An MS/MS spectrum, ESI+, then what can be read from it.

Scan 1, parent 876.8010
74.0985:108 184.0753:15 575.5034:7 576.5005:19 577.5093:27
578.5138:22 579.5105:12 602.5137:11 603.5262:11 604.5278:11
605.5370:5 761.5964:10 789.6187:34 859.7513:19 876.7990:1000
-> The ion is C55H106NO6+. tR 606 s.

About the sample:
Sample origin: Homo sapiens
Method: positive mode
Clinical group: Sudden Infant Death Syndrome
Material: postmortem serum
Title: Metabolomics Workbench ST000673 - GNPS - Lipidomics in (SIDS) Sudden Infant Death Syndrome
